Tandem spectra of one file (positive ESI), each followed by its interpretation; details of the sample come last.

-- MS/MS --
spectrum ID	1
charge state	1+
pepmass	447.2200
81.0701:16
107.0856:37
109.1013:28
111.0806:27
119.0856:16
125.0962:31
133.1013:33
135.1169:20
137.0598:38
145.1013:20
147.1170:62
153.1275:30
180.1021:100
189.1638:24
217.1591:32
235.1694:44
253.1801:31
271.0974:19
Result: C21H35O10+; most likely C21H34O10 as [M+H]+. No structure assigned. (p = 0.77). Retention 3.0 min.
Peaks:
  81.0701 = C6H9+
  107.0856 = C8H11+
  109.1013 = C8H13+
  111.0806 = C7H11O+
  119.0856 = C9H11+
  125.0962 = C8H13O+
  133.1013 = C10H13+
  135.1169 = C10H15+
  137.0598 = C8H9O2+
  145.1013 = C11H13+
  147.1170 = C11H15+
  153.1275 = C10H17O+
  189.1638 = C14H21+
  217.1591 = C15H21O+
  235.1694 = C15H23O2+
  253.1801 = C15H25O3+

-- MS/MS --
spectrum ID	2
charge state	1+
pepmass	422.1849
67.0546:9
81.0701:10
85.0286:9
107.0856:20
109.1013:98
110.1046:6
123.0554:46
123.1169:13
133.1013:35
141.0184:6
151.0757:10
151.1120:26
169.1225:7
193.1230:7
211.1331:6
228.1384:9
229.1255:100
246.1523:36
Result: Mass differences fit C6H8O6 to 246.1523. Low-mass fragments fit 133.1013 C10H13+, 123.1169 C9H15+, 109.1013 C8H13+, 107.0856 C8H11+, 85.0286 C4H5O2+, 81.0701 C6H9+, 67.0546 C5H7+. No confident formula. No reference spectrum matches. Retention 3.0 min.

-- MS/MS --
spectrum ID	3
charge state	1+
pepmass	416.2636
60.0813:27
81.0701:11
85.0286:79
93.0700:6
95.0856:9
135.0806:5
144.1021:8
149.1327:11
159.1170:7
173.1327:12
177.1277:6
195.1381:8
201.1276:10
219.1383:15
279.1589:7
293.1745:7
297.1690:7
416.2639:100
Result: C21H38NO7+; most likely C21H37NO7 as [M+H]+. No structure assigned. Likely class: Fatty Acyls. (p = 0.98). Retention 3.0 min.
Peaks:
  60.0813 = C3H10N+
  81.0701 = C6H9+
  85.0286 = C4H5O2+
  93.0700 = C7H9+
  95.0856 = C7H11+
  135.0806 = C9H11O+
  144.1021 = C7H14NO2+
  149.1327 = C11H17+
  159.1170 = C12H15+
  173.1327 = C13H17+
  177.1277 = C12H17O+
  195.1381 = C12H19O2+
  201.1276 = C14H17O+
  219.1383 = C14H19O2+
  297.1690 = C16H25O5+
  416.2639 = precursor

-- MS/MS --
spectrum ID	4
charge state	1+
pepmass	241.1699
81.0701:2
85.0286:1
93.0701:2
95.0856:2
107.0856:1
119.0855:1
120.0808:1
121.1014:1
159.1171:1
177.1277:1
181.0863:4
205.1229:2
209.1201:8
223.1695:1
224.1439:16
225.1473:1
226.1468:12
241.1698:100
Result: Tentatively 3,3',5,5'-Tetramethylbenzidine, Cc1cc(-c2cc(C)c(N)c(C)c2)cc(C)c1N (C16H20N2, [M+H]+). (p = 0.56). Retention 2.9 min.
Peaks:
  81.0701 = C6H9+
  93.0701 = C7H9+
  95.0856 = C7H11+
  107.0856 = C8H11+
  119.0855 = C9H11+
  120.0808 = C8H10N+
  121.1014 = C9H13+
  159.1171 = C12H15+
  209.1201 = C15H15N+•
  224.1439 = C16H18N+
  226.1468 = C15H18N2+•
  241.1698 = precursor
Ranked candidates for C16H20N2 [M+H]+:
  3,3',5,5'-Tetramethylbenzidine, Cc1cc(-c2cc(C)c(N)c(C)c2)cc(C)c1N, p=56%
  4-(4-amino-2,5-dimethylphenyl)-2,5-dimethylaniline, Cc1cc(-c2cc(C)c(N)cc2C)c(C)cc1N, p=3%
  none of these, p=41%

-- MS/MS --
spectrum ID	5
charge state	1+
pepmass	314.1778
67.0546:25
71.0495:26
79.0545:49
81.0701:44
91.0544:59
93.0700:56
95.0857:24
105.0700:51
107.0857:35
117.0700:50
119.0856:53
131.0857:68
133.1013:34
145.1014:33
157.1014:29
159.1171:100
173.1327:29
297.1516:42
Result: Best ion formula, uncertain: C16H28NO3S+. This scan alone may not settle the call. (p = 0.62). Retention 3.0 min.
Peaks:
  67.0546 = C5H7+
  71.0495 = C4H7O+
  79.0545 = C6H7+
  81.0701 = C6H9+
  91.0544 = C7H7+
  93.0700 = C7H9+
  95.0857 = C7H11+
  105.0700 = C8H9+
  107.0857 = C8H11+
  117.0700 = C9H9+
  119.0856 = C9H11+
  131.0857 = C10H11+
  133.1013 = C10H13+
  145.1014 = C11H13+
  157.1014 = C12H13+
  159.1171 = C12H15+
  173.1327 = C13H17+
  297.1516 = C16H25O3S+

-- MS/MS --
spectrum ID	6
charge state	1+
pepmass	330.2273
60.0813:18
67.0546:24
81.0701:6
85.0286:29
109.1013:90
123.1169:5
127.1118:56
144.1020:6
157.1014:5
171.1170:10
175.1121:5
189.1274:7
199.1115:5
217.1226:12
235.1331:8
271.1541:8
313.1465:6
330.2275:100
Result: C17H32NO5+; most likely C17H31NO5 as [M+H]+. No structure assigned. (p = 0.87). Retention 3.1 min.
Peaks:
  60.0813 = C3H10N+
  67.0546 = C5H7+
  81.0701 = C6H9+
  85.0286 = C4H5O2+
  109.1013 = C8H13+
  123.1169 = C9H15+
  127.1118 = C8H15O+
  144.1020 = C7H14NO2+
  157.1014 = C12H13+
  171.1170 = C13H15+
  175.1121 = C12H15O+
  199.1115 = C14H15O+
  217.1226 = C14H17O2+
  235.1331 = C14H19O3+
  271.1541 = C14H23O5+
  330.2275 = precursor

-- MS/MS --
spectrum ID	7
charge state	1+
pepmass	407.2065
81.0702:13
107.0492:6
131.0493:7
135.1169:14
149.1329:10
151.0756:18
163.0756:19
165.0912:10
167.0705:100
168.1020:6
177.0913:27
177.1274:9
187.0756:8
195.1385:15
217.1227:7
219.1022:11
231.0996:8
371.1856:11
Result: Best ion formula, uncertain: C20H32NaO7+. This scan alone may not settle the call. (p = 0.74). Retention 3.0 min.
Peaks:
  81.0702 = C6H9+
  107.0492 = C7H7O+
  131.0493 = C9H7O+
  135.1169 = C10H15+
  149.1329 = C11H17+
  151.0756 = C9H11O2+
  163.0756 = C10H11O2+
  165.0912 = C10H13O2+
  167.0705 = C9H11O3+
  177.0913 = C11H13O2+
  177.1274 = C12H17O+
  187.0756 = C12H11O2+
  195.1385 = C12H19O2+
  217.1227 = C14H17O2+
  219.1022 = C13H15O3+
  231.0996 = C12H16NaO3+

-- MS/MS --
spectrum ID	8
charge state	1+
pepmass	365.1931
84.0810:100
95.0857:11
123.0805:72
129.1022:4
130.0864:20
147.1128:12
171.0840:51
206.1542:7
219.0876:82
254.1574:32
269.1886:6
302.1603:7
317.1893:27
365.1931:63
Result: Mass differences fit CH4S to 317.1893. Candidate ion formulas, none certain: C16H33N2O3S2+, score 0.76; C16H25N6O4+, score 0.09. The first would be C16H32N2O3S2 as [M+H]+. Assuming C16H33N2O3S2+: main product ions: 317.1893 C15H29N2O3S+, 302.1603 C15H28NOS2+, 254.1574 C14H24NOS+, 219.0876 C10H19OS2+, 206.1542 C13H20NO+, 171.0840 C9H15OS+, 147.1128 C6H15N2O2+, 130.0864 C6H12NO2+, 129.1022 C6H13N2O+, 123.0805 C8H11O+, 95.0857 C7H11+, 84.0810 C5H10N+. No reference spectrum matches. Retention 3.0 min.

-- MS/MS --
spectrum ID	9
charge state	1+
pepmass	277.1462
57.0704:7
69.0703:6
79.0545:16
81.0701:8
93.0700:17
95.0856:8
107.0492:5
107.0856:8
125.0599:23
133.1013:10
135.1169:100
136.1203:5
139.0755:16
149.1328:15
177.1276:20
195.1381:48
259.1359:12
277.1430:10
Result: Best ion formula, uncertain: C16H21O4+. (p = 0.79). Retention 3.1 min.
Peaks:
  57.0704 = C4H9+
  69.0703 = C5H9+
  79.0545 = C6H7+
  81.0701 = C6H9+
  93.0700 = C7H9+
  95.0856 = C7H11+
  107.0492 = C7H7O+
  107.0856 = C8H11+
  125.0599 = C7H9O2+
  133.1013 = C10H13+
  135.1169 = C10H15+
  139.0755 = C8H11O2+
  149.1328 = C11H17+
  177.1276 = C12H17O+
  195.1381 = C12H19O2+
  277.1430 = precursor

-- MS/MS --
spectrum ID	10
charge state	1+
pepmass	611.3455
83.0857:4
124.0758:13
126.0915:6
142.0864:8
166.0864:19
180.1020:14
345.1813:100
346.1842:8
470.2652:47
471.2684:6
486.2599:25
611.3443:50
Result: C33H47N4O7+; most likely C33H46N4O7 as [M+H]+. No structure assigned. Likely class: Tetrapyrroles and derivatives. (p = 0.88). Retention 3.0 min.
Peaks:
  83.0857 = C6H11+
  124.0758 = C7H10NO+
  126.0915 = C7H12NO+
  142.0864 = C7H12NO2+
  166.0864 = C9H12NO2+
  180.1020 = C10H14NO2+
  345.1813 = C19H25N2O4+
  470.2652 = C26H36N3O5+
  486.2599 = C26H36N3O6+
  611.3443 = precursor
Ranked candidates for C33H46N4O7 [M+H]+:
  CCC1C(C=C2NC(Cc3[nH]c(CC4NC(=O)C(C(C)O)=C4C)c(C)c3CCC(=O)O)=C(CCC(=O)O)C2C)NC(=O)C1C, p=9%
  CCC1C(CC2=NC(Cc3[nH]c(CC4NC(=O)C(CCO)=C4C)c(C)c3CCC(=O)O)C(CCC(=O)O)=C2C)NC(=O)C1C (in silico), p=7%
  CCC1=C(C)C(Cc2[nH]c(Cc3[nH]c(CC4NC(=O)C(C)C4CCO)c(C)c3CCC(=O)O)c(CCC(=O)O)c2C)NC1=O (in silico), p=4%
  none of these, p=80%

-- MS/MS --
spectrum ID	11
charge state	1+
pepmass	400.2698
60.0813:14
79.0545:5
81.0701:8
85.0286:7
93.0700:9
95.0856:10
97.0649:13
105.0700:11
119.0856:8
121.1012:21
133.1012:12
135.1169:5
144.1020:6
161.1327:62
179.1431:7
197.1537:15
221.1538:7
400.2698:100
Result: Tentatively the lipid CAR 14:2;O2 (C21H37NO6, [M+H]+). (p = 0.59). Retention 3.1 min.
Peaks:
  60.0813 = C3H10N+
  79.0545 = C6H7+
  81.0701 = C6H9+
  85.0286 = C4H5O2+
  93.0700 = C7H9+
  95.0856 = C7H11+
  97.0649 = C6H9O+
  105.0700 = C8H9+
  119.0856 = C9H11+
  121.1012 = C9H13+
  133.1012 = C10H13+
  135.1169 = C10H15+
  144.1020 = C7H14NO2+
  161.1327 = C12H17+
  179.1431 = C12H19O+
  197.1537 = C12H21O2+
  221.1538 = C14H21O2+
  400.2698 = precursor

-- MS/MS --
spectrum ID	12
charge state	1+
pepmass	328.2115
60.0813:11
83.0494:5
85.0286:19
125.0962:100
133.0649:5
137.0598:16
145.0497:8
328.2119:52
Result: Best ion formula, uncertain: C17H30NO5+. (p = 0.66). Retention 2.9 min.
Peaks:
  60.0813 = C3H10N+
  83.0494 = C5H7O+
  85.0286 = C4H5O2+
  125.0962 = C8H13O+
  133.0649 = C9H9O+
  137.0598 = C8H9O2+
  145.0497 = C6H9O4+
  328.2119 = precursor

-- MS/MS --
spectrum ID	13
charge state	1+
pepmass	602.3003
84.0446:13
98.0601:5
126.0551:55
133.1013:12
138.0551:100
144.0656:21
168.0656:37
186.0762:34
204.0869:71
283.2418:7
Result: Best ion formula, uncertain: C29H48NO10S+. (p = 0.61). Retention 3.0 min.
Peaks:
  84.0446 = C4H6NO+
  98.0601 = C5H8NO+
  126.0551 = C6H8NO2+
  133.1013 = C10H13+
  138.0551 = C7H8NO2+
  144.0656 = C6H10NO3+
  168.0656 = C8H10NO3+
  186.0762 = C8H12NO4+
  204.0869 = C8H14NO5+
  283.2418 = C21H31+

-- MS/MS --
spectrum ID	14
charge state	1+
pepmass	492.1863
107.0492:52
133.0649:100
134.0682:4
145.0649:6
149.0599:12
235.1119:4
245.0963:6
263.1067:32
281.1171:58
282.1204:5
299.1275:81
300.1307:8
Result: [M+NH4]+ of C24H26O10; a weak lead is Enterolactone 3''-glucuronide, O=C1OCC(Cc2cccc(OC3OC(C(=O)O)C(O)C(O)C3O)c2)C1Cc1cccc(O)c1 or something close to it. Likely class: Lignan glycosides. (p = 0.52). Retention 3.0 min.
Peaks:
  107.0492 = C7H7O+
  133.0649 = C9H9O+
  145.0649 = C10H9O+
  149.0599 = C9H9O2+
  235.1119 = C17H15O+
  245.0963 = C18H13O+
  263.1067 = C18H15O2+
  281.1171 = C18H17O3+
  299.1275 = C18H19O4+
Ranked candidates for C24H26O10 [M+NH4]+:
  Enterolactone 3''-glucuronide, O=C1OCC(Cc2cccc(OC3OC(C(=O)O)C(O)C(O)C3O)c2)C1Cc1cccc(O)c1, p=26%
  Enterolactone 3'-glucuronide, O=C1OCC(Cc2cccc(O)c2)C1Cc1cccc(OC2OC(C(=O)O)C(O)C(O)C2O)c1, p=24%
  none of these, p=50%

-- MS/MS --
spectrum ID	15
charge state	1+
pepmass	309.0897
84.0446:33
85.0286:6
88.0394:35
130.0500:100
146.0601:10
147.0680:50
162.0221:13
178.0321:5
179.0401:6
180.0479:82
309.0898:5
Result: Mass differences fit C5H7NO3 to 180.0479. Low-mass fragments fit 130.0500 C5H8NO3+, 88.0394 C3H6NO2+, 85.0286 C4H5O2+, 84.0446 C4H6NO+. Possible markers: 84.0446 (glutamate or glutamine fragment). Candidate ion formulas, none certain: C14H17N2O4S+, score 0.34. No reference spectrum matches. Retention 2.9 min.

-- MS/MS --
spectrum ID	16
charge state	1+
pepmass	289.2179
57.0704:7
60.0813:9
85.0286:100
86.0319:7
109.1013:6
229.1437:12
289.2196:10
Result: Low-mass fragments fit 109.1013 C8H13+, 85.0286 C4H5O2+, 60.0813 C3H10N+, 57.0704 C4H9+. Possible markers: 85.0286 (the acylcarnitine marker). Candidate ion formulas, none certain: C19H29O2+, score 0.47. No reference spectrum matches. Retention 3.0 min.

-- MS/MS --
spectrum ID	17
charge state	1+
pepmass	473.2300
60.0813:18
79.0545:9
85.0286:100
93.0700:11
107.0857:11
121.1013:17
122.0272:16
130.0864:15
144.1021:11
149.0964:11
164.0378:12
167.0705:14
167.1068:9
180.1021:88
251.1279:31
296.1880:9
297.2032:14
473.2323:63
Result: Best ion formula, uncertain: C22H37N2O7S+. (p = 0.78). Retention 3.0 min.
Peaks:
  60.0813 = C3H10N+
  79.0545 = C6H7+
  85.0286 = C4H5O2+
  93.0700 = C7H9+
  107.0857 = C8H11+
  121.1013 = C9H13+
  122.0272 = C3H8NO2S+
  130.0864 = C6H12NO2+
  144.1021 = C7H14NO2+
  149.0964 = C10H13O+
  164.0378 = C5H10NO3S+
  167.0705 = C9H11O3+
  167.1068 = C10H15O2+
  180.1021 = C10H14NO2+
  251.1279 = C14H19O4+
  296.1880 = C13H30NO4S+
  297.2032 = C12H29N2O6+
  473.2323 = precursor
Ranked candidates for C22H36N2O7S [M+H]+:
  CCC=CCC=CC(CC(=O)OC(CC(=O)[O-])C[N+](C)(C)C)SCC(NC(C)=O)C(=O)O (in silico), p=13%
  none of these, p=87%

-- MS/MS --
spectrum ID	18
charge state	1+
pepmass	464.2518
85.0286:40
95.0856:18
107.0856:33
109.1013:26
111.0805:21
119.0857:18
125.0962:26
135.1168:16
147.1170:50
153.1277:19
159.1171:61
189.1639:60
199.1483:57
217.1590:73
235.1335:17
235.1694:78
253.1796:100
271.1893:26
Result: C21H38NO10+; most likely C21H34O10 as [M+NH4]+. No structure assigned. This scan alone may not settle the call. (p = 0.81). Retention 3.0 min.
Peaks:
  85.0286 = C4H5O2+
  95.0856 = C7H11+
  107.0856 = C8H11+
  109.1013 = C8H13+
  111.0805 = C7H11O+
  119.0857 = C9H11+
  125.0962 = C8H13O+
  135.1168 = C10H15+
  147.1170 = C11H15+
  153.1277 = C10H17O+
  159.1171 = C12H15+
  189.1639 = C14H21+
  199.1483 = C15H19+
  217.1590 = C15H21O+
  235.1335 = C14H19O3+
  235.1694 = C15H23O2+
  253.1796 = C15H25O3+
  271.1893 = C15H27O4+

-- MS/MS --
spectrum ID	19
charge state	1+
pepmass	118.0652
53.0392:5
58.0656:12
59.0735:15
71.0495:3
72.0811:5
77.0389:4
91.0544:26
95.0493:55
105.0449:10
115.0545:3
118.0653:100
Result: The ion is C8H8N+. Retention 3.1 min.

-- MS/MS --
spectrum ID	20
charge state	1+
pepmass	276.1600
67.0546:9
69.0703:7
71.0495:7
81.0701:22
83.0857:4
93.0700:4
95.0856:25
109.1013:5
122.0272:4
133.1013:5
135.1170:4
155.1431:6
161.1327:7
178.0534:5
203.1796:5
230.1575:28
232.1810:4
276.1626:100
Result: Low-mass fragments fit 161.1327 C12H17+, 135.1170 C10H15+, 133.1013 C10H13+, 109.1013 C8H13+, 95.0856 C7H11+, 93.0700 C7H9+, 83.0857 C6H11+, 81.0701 C6H9+, 71.0495 C4H7O+, 69.0703 C5H9+, 67.0546 C5H7+. No confident formula. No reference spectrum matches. Retention 3.0 min.

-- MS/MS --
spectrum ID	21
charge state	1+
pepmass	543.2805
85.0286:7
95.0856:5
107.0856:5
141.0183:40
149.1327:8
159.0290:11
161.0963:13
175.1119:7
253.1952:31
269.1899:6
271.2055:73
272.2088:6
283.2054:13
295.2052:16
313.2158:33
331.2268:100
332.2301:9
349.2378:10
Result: [M+H]+ of C27H42O11; a weak lead is Cortolone-3-glucuronide, CC12CC(OC3OC(C(=O)O)C(O)C(O)C3O)CCC1CCC1C2C(=O)CC2(C)C1CCC2(O)C(O)CO or something close to it. (p = 0.50). Retention 3.1 min.
Peaks:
  85.0286 = C4H5O2+
  95.0856 = C7H11+
  107.0856 = C8H11+
  141.0183 = C6H5O4+
  149.1327 = C11H17+
  159.0290 = C6H7O5+
  161.0963 = C11H13O+
  175.1119 = C12H15O+
  253.1952 = C19H25+
  269.1899 = C19H25O+
  271.2055 = C19H27O+
  283.2054 = C20H27O+
  295.2052 = C21H27O+
  313.2158 = C21H29O2+
  331.2268 = C21H31O3+
  349.2378 = C21H33O4+
Ranked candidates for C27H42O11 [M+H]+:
  CC12CCC(OC3OC(C(=O)O)C(O)C(O)C3O)CC1CCC1C2C(=O)CC2(C)C1CCC2(O)C(O)CO, p=16%
  Cortolone-3-glucuronide, CC12CC(OC3OC(C(=O)O)C(O)C(O)C3O)CCC1CCC1C2C(=O)CC2(C)C1CCC2(O)C(O)CO, p=7%
  CC12CCC(O)CC1CCC1C2C(O)CC2(C)C1CCC2(O)C(=O)COC1OC(C(=O)O)C(O)C(O)C1O, p=4%
  none of these, p=73%

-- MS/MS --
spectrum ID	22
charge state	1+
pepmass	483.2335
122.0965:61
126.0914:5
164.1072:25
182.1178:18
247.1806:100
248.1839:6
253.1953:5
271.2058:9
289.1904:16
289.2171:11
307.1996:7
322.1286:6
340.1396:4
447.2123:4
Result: Candidate ion formulas, none certain: C23H35N2O9+, score 0.55. The first would be C23H34N2O9 as [M+H]+. Assuming C23H35N2O9+: fragment formulas: 447.2123 C23H31N2O7+, 340.1396 C16H22NO7+, 322.1286 C16H20NO6+, 289.2171 C19H29O2+, 289.1904 C17H25N2O2+, 271.2058 C19H27O+, 253.1953 C19H25+, 247.1806 C15H23N2O+, 182.1178 C10H16NO2+, 164.1072 C10H14NO+, 126.0914 C7H12NO+, 122.0965 C8H12N+. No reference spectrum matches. Retention 3.1 min.

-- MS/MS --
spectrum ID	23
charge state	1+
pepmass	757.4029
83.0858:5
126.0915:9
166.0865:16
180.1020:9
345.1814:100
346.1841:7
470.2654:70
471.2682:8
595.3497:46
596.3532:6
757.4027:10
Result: Best ion formula, uncertain: C39H57N4O11+. (p = 0.51). Retention 3.1 min.
Peaks:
  83.0858 = C6H11+
  126.0915 = C7H12NO+
  166.0865 = C9H12NO2+
  180.1020 = C10H14NO2+
  345.1814 = C19H25N2O4+
  470.2654 = C26H36N3O5+
  595.3497 = C33H47N4O6+
  757.4027 = precursor

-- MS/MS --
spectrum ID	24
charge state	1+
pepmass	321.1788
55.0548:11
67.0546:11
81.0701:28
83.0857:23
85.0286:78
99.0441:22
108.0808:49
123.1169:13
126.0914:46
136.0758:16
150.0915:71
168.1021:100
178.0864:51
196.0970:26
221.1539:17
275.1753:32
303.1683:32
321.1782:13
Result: Mass differences fit H2O to 303.1683. Low-mass fragments fit 123.1169 C9H15+, 108.0808 C7H10N+, 85.0286 C4H5O2+, 83.0857 C6H11+, 81.0701 C6H9+, 67.0546 C5H7+, 55.0548 C4H7+. Candidate ion formulas, none certain: C15H26N2NaO4+, score 0.18. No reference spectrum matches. Retention 3.1 min.

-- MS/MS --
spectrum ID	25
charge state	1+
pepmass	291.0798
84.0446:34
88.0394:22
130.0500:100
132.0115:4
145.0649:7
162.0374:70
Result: C14H15N2O3S+; most likely C14H14N2O3S as [M+H]+. No structure assigned. Likely class: Carboxylic acids and derivatives. (p = 0.86). Retention 3.1 min.
Peaks:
  84.0446 = C4H6NO+
  88.0394 = C3H6NO2+
  130.0500 = C5H8NO3+
  132.0115 = C4H6NO2S+
  145.0649 = C10H9O+
  162.0374 = C9H8NS+
Ranked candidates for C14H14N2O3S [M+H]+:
  2-acetamido-3-quinolin-4-ylsulfanylpropanoic acid, CC(=O)NC(CSc1ccnc2ccccc12)C(=O)O, p=11%
  2-acetamido-3-quinolin-2-ylsulfanylpropanoic acid, CC(=O)NC(CSc1ccc2ccccc2n1)C(=O)O, p=11%
  none of these, p=78%

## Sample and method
Source: Homo sapiens
MS platform: Q Exactive
Sample metadata: material: urine; method: C18 positive ESI, Q Exactive; extract: methanol; clinical group: healthy
Dataset: Amerindians UrbanizationGradient
